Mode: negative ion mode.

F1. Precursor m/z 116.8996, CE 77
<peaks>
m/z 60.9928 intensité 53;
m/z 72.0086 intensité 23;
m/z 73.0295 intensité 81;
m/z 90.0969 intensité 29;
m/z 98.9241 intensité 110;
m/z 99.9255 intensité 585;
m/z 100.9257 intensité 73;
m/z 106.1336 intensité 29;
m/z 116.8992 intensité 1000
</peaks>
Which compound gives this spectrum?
Reads as inorganic or metal-containing ion. Confidence 0.80. Eluted at 21.9 min.

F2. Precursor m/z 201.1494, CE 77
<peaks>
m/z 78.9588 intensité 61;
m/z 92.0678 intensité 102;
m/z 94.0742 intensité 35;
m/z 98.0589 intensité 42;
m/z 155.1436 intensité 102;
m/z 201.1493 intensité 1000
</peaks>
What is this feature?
Tentative composition C11H21O3-. Eluted at 21.9 min.

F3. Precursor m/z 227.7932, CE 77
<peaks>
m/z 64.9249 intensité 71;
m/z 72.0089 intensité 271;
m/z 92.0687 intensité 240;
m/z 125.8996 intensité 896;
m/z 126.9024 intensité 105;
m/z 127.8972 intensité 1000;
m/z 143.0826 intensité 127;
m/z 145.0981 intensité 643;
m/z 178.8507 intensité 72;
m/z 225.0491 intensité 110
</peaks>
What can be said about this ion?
No annotation. Eluted at 21.9 min.

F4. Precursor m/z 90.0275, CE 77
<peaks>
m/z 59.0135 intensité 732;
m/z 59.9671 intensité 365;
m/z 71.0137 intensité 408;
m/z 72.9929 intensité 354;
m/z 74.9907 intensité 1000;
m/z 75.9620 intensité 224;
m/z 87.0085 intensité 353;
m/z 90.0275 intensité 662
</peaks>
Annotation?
The ion is C3H5O3-. The selected precursor is its M+1 isotope peak. Eluted at 21.9 min.

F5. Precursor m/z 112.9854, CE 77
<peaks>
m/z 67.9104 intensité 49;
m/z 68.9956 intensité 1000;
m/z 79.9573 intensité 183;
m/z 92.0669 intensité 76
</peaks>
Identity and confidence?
[M-H]- of C2HF3O2; best candidate, uncertain: Trifluoroacetic acid, O=C(O)C(F)(F)F. Class: Carboxylic acids and derivatives. Confidence 0.61. Eluted at 21.9 min.
Possible structures for C2HF3O2 [M-H]- (probability): 0.61 Trifluoroacetic acid, O=C(O)C(F)(F)F; 0.07 2,2-difluoro-2-hydroxyacetyl fluoride, O=C(F)C(O)(F)F; 0.05 3,3,4-trifluorodioxetane, FC1OOC1(F)F; 0.27 not listed
Peak assignments: 68.9956 CF3- (loss of CO2)

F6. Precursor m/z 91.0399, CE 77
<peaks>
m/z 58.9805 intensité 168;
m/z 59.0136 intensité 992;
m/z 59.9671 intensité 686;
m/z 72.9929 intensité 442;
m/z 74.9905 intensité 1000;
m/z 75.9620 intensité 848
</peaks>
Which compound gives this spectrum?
Tentative composition C3H7O3-. The spectrum may be mixed. Eluted at 21.9 min.

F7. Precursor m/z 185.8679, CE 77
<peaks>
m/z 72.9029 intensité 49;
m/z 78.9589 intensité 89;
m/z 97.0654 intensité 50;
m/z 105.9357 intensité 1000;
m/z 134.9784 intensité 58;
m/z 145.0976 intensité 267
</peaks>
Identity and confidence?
Reads as inorganic or metal-containing ion. Confidence 0.65. Eluted at 21.9 min.

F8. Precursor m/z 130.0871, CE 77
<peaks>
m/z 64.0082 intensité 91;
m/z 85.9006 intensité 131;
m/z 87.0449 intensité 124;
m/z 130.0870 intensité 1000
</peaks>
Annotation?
C6H12NO2-; most likely C6H13NO2 as [M-H]-. No structure assigned. Eluted at 21.9 min.

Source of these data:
Mass spectrometer: Thermo Q Exactive Orbitrap
Preparation in this study: Cells quenched with liquid nitrogen, extracted with ice-cold methanol by freeze/thaw cycles, dried and resuspended. ZIC-pHILIC HILIC on Dionex 3000 with Q Exactive Orbitrap, positive/negative polarity switching, full scan.
Run details: run type: pooled QC; method: MS/MS negative mode; material: Cultured cells; chromatography: HILIC; SeQuant ZIC-pHILIC (150 x 4.2 mm, 5 um)
Dataset: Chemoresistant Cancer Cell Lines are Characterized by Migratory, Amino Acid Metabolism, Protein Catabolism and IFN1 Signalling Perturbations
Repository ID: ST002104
